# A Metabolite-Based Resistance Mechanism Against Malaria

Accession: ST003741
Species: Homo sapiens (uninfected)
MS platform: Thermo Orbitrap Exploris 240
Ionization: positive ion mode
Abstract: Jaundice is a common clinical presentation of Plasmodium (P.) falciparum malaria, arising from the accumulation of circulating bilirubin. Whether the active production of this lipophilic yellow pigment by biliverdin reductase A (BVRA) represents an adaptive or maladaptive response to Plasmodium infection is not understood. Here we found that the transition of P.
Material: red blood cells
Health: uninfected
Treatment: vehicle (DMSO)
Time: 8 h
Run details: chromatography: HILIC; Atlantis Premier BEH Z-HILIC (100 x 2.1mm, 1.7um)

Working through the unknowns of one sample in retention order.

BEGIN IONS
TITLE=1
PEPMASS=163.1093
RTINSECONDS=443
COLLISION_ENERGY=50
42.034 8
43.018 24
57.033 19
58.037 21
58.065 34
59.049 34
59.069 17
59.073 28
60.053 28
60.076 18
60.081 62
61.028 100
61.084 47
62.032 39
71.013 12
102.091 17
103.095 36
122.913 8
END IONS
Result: No confident formula. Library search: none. The spectrum may be mixed.

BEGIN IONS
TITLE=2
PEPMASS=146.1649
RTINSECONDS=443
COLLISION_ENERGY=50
43.018 13
58.065 22 C3H8N+ (C4H12N2 lost)
59.073 6
60.081 38 C3H10N+ (C4H10N2 lost)
72.081 100 C4H10N+ from *CCCCN
84.081 7
86.097 8 C5H12N+ (C2H8N2 lost)
87.044 44
112.112 22
146.164 9 C7H20N3+ precursor
END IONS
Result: Likely spermidine, NCCCCNCCCN (C7H19N3, [M+H]+). Likely class: Organonitrogen compounds. The spectrum may be mixed.
Candidates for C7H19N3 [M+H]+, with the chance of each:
spermidine, NCCCCNCCCN 0.73
other 0.27

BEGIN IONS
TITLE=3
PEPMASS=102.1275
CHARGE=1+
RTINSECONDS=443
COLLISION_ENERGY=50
57.070 10 C4H9+ (C2H7N lost)
74.096 15 C4H12N+ (C2H4 lost)
78.101 8
102.128 100 C6H16N+ precursor
END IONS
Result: Tentatively Triethylamine, CCN(CC)CC (C6H15N, [M+H]+). Likely class: Organonitrogen compounds. The spectrum may be mixed.
Candidates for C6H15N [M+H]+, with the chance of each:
Triethylamine, CCN(CC)CC 0.51
hexylamine, CCCCCCN 0.08
other 0.41

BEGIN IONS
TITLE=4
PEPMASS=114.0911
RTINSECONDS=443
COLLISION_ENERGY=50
43.018 12 C2H3O+ (C4H9N lost)
44.049 100 C2H6N+ (C4H6O lost)
70.065 12 C4H8N+ (C2H4O lost)
72.081 28 C4H10N+ (C2H2O lost)
114.091 50 C6H12NO+ precursor
END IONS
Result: Ion formula probably C6H12NO+. The spectrum may be mixed.

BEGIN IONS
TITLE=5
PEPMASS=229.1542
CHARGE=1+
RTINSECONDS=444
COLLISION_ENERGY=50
58.065 9 C3H8N+
59.073 3
60.081 11 C3H10N+ protonated trimethylamine
68.050 1
70.065 52 C4H8N+ pyrrolinium (proline/pyrrolidine immonium)
96.081 2 C6H10N+
98.060 1
114.055 5 C5H8NO2+
114.091 2 C6H12NO+
116.071 1
124.076 5 C7H10NO+
142.086 45 C7H12NO2+ (C4H9NO lost)
170.081 1
229.154 100 C11H21N2O3+ precursor
END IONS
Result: Likely Tmap, CC(C(=O)N1CCCC1C(=O)[O-])[N+](C)(C)C (C11H21N2O3, [M]+). Likely class: Carboxylic acids and derivatives.
Candidates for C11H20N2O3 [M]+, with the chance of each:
Tmap, CC(C(=O)N1CCCC1C(=O)[O-])[N+](C)(C)C 0.70
other 0.30

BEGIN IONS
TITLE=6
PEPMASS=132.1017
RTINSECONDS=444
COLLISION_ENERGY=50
44.049 6 C2H6N+ (C4H8O2 lost)
45.945 3
57.000 3
69.070 7 C5H9+ (CH5NO2 lost)
86.060 3
86.096 100 C5H12N+ (CH2O2 lost)
132.101 4 C6H14NO2+ precursor
END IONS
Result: [M+H]+ of C6H13NO2; probably Leucine, CC(C)CC(N)C(=O)O or a near isomer. Likely class: Carboxylic acids and derivatives.
Candidates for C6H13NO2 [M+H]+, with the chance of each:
Leucine, CC(C)CC(N)C(=O)O 0.82
other 0.18

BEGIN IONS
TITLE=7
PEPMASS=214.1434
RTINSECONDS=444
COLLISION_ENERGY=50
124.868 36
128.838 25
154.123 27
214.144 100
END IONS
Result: Ion formula probably C11H20NO3+.

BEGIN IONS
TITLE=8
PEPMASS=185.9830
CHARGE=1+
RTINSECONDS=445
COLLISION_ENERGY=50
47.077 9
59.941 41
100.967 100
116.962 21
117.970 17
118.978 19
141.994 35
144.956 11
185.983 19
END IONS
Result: Likely inorganic or metal-containing ion.

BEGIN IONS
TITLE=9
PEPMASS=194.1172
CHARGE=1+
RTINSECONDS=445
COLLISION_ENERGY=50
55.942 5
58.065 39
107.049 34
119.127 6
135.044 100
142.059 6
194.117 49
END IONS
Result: Mass differences fit C3H9N to 135.044. No confident formula. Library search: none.

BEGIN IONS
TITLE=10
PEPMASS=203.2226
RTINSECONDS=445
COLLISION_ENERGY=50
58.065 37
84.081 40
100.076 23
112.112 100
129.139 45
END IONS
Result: C10H26N4, seen as [M+H]+; assigned to Spermine, NCCCNCCCCNCCCN. Much of the strong signal is not assigned to this ion.

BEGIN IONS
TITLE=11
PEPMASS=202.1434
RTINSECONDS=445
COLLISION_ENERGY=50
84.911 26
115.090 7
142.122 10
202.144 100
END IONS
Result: Ion formula probably C10H20NO3+.

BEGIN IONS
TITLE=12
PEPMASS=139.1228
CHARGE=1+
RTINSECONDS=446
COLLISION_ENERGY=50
42.034 6 C2H4N+ (C6H11N lost)
70.065 6 C4H8N+ (C4H7N lost)
92.110 13
98.096 12 C6H12N+ (C2H3N lost)
111.091 8 C6H11N2+ (C2H4 lost)
139.123 100 C8H15N2+ precursor
END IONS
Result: Composition C8H15N2+; not identified further.

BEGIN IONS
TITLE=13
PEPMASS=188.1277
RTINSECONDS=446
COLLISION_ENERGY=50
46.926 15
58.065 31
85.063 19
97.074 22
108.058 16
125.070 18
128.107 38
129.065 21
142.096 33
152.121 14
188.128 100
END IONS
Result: Composition C9H18NO3+; not identified further.

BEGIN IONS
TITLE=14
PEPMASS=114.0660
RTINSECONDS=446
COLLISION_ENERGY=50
43.018 16 C2H3O+ (C2H5N3 lost)
44.049 100 C2H6N+ (C2H2N2O lost)
70.066 9
72.081 26
86.060 12
114.066 98 C4H8N3O+ precursor
END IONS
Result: Likely Creatinine, CN1CC(=O)NC1=N (C4H7N3O, [M+H]+). Likely class: Carboxylic acids and derivatives.
Candidates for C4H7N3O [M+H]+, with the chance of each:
Creatinine, CN1CC(=O)NC1=N 0.87
other 0.13

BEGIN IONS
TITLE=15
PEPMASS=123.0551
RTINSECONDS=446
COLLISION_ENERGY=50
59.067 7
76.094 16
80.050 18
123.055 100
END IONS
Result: C6H7N2O+; most likely C6H6N2O as [M+H]+. No structure assigned.
